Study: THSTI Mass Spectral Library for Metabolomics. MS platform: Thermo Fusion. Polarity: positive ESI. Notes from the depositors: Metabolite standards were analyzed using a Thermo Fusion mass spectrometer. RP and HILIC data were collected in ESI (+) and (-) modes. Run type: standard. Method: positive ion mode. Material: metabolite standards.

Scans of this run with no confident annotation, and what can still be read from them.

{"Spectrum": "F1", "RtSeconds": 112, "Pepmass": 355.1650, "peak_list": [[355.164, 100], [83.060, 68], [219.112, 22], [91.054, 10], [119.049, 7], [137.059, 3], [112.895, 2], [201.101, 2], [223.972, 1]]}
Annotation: Likely formula C20H22N2O4 ([M+H]+, ion C20H23N2O4+).
Annotated peaks: 83.060: C4H7N2+; 91.054: C7H7+; 119.049: C8H7O+; 137.059: C8H9O2+; 219.112: C12H15N2O2+ loss of C8H8O2; 355.164: precursor

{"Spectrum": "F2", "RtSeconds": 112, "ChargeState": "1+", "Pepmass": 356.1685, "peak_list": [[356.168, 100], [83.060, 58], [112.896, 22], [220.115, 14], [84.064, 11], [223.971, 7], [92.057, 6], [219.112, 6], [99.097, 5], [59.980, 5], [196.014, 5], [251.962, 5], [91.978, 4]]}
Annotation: Likely formula C20H22N2O4 ([M+H]+, ion C20H23N2O4+). The selected precursor is its M+1 isotope peak.

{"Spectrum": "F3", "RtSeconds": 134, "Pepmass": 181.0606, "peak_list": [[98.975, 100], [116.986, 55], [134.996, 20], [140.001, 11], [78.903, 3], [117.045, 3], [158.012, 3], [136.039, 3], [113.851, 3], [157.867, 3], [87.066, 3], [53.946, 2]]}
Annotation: Ion formula C8H9N2O3+; adduct and structure open. May be an in-source fragment. Some main peaks are unassigned, so the spectrum may be mixed.

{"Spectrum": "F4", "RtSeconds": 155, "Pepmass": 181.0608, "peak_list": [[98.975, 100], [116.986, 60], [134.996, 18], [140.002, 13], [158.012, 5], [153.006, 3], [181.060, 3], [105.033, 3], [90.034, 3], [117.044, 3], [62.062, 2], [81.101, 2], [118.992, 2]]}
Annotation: Ion formula C8H9N2O3+; adduct and structure open. May be an in-source fragment. Some main peaks are unassigned, so the spectrum may be mixed.

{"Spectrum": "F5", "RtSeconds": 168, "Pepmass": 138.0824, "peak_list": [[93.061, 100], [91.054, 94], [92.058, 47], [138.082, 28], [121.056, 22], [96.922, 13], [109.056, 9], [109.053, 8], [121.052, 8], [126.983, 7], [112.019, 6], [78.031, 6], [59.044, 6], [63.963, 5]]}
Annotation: Ion formula C8H10NO+; adduct and structure open. The selected precursor is its M+2 isotope peak.

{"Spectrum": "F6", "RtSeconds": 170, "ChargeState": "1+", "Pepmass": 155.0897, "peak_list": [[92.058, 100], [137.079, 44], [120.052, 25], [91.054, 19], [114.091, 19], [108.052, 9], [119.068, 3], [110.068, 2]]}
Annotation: Ion formula C8H12NO2+; adduct and structure open. The selected precursor is its M+1 isotope peak.

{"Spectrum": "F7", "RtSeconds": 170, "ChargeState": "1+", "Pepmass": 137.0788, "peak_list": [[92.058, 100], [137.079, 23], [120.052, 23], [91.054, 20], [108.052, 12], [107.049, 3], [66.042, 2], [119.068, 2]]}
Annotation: Ion formula C8H10NO+; adduct and structure open. The selected precursor is its M+1 isotope peak.

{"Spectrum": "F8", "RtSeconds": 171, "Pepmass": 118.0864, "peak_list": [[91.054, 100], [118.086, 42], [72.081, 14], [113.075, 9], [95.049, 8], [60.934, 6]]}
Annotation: Ion formula C5H12NO2+; adduct and structure open. This scan alone may not settle the call.

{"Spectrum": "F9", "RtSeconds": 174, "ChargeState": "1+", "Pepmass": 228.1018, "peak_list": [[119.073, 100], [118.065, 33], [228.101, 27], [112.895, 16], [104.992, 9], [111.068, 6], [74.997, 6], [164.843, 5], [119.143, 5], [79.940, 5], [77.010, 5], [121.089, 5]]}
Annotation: Ion formula probably C14H14NO2+.
Annotated peaks: 118.065: C8H8N+ loss of C6H6O2; 119.073: C8H9N+•; 228.101: precursor
Chance of each structure for C14H13NO2 [M+H]+: 2-pyridin-2-yl-3,4-dihydro-2H-chromen-8-ol, Oc1cccc2c1OC(c1ccccn1)CC2, p=0.14; something else, p=0.86

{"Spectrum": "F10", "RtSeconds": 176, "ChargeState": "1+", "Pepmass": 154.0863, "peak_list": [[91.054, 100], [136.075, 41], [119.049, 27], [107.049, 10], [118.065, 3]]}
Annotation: [M+H]+ of C8H11NO2; a weak lead is Dopamine, NCCc1ccc(O)c(O)c1 or something close to it. Likely class: Phenols.
Annotated peaks: 91.054: C7H7+ loss of CH5NO2; 107.049: C7H7O+ loss of CH5NO; 119.049: C8H7O+ loss of H2O + NH3; 136.075: C8H10NO+ loss of H2O
Chance of each structure for C8H11NO2 [M+H]+: Dopamine, NCCc1ccc(O)c(O)c1, p=0.13; something else, p=0.87

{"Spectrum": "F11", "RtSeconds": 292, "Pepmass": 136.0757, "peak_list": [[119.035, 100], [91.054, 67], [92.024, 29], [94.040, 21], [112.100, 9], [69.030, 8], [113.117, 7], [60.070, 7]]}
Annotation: Ion formula C8H10NO+; adduct and structure open.

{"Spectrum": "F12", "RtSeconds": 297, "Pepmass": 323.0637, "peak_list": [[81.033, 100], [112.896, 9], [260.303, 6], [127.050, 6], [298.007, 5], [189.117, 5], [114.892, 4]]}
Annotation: Tentatively Thymidine 5'-monophosphate, Cc1cn(C2CC(O)C(COP(=O)(O)O)O2)c(=O)nc1O (C10H15N2O8P, [M+H]+).
Annotated peaks: 81.033: C5H5O+; 127.050: C5H7N2O2+ loss of C5H9O6P
Chance of each structure for C10H15N2O8P [M+H]+: Thymidine 5'-monophosphate, Cc1cn(C2CC(O)C(COP(=O)(O)O)O2)c(=O)nc1O, p=0.52; something else, p=0.48

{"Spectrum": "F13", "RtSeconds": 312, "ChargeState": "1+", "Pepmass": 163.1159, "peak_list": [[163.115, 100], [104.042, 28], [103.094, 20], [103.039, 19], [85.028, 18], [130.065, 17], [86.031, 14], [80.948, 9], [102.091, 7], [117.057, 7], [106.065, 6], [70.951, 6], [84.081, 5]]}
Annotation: Ion formula C7H16NO3+; adduct and structure open. The selected precursor is its M+1 isotope peak.

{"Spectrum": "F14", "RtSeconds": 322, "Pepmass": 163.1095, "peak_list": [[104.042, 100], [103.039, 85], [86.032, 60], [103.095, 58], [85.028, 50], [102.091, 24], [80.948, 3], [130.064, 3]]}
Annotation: Low-mass fragments fit 103.039 C4H7O3+, 102.091 C5H12NO+.

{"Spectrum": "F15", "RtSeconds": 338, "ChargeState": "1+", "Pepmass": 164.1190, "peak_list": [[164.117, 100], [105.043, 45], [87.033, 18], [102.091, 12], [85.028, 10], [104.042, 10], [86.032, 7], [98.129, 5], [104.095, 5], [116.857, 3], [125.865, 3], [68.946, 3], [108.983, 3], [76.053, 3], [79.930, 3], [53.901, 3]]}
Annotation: Unassigned.
